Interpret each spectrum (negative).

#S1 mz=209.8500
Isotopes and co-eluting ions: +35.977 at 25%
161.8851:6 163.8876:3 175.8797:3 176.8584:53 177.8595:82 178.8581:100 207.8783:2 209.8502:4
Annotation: Likely inorganic or metal-containing ion. Confidence 0.80. RT 15.4 min. CE 24.

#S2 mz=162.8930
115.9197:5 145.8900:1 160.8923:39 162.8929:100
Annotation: Likely inorganic or metal-containing ion. Confidence 0.80. RT 15.5 min. CE 24.

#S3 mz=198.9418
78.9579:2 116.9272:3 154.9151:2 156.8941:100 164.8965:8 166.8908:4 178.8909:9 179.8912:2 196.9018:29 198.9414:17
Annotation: Likely inorganic or metal-containing ion. Confidence 0.80. The spectrum may be mixed. RT 15.5 min. CE 24.

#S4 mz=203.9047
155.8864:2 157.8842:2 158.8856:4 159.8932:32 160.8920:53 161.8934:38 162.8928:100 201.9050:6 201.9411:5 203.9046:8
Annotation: Likely inorganic or metal-containing ion. Confidence 0.80. RT 15.5 min. CE 24.

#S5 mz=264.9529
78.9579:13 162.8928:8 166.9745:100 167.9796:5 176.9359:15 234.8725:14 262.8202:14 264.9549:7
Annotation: Likely 2,3-Bisphosphoglyceric acid, O=C(O)C(COP(=O)(O)O)OP(=O)(O)O (C3H8O10P2, [M-H]-). This scan alone may not settle the call. Confidence 0.76. RT 15.5 min. CE 24.
Candidates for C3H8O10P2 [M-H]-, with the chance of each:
- 2,3-Bisphosphoglyceric acid, O=C(O)C(COP(=O)(O)O)OP(=O)(O)O, p=0.76
- O=C(O)C(CO)OP(=O)(O)OP(=O)(O)O, p=0.03
- other, p=0.21
Annotated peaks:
- 166.9745 C3H4O6P- (loss of H3PO4)
- 176.9359 H3O7P2- (loss of C3H4O3)
- 264.9549 C3H7O10P2- precursor

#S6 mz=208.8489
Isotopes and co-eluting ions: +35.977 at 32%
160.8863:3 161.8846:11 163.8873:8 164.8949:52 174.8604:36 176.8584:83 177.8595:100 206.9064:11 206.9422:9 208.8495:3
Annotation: Likely inorganic or metal-containing ion. Confidence 0.80. RT 15.5 min. CE 24.

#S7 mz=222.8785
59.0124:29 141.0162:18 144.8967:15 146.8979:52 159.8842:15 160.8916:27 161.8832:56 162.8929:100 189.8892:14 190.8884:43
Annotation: Likely inorganic or metal-containing ion. Confidence 0.80. RT 15.5 min. CE 24.

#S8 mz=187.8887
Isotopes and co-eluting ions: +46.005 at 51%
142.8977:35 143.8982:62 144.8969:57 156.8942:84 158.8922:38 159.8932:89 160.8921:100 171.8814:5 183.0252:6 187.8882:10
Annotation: Likely inorganic or metal-containing ion. Confidence 0.80. RT 15.5 min. CE 24.

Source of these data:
Source: Homo sapiens
MS platform: Thermo Q Exactive Orbitrap
Study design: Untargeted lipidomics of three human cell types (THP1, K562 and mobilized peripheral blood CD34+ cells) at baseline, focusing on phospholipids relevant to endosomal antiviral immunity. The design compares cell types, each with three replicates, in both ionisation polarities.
This injection: strain: mobilized peripheral blood CD34+ cells; material: cultured cells; group: mPB-CD34+; chromatography: Reversed phase; ACQUITY UPLC HSS T3 (150 x 2.1mm,1.8um)
Dataset: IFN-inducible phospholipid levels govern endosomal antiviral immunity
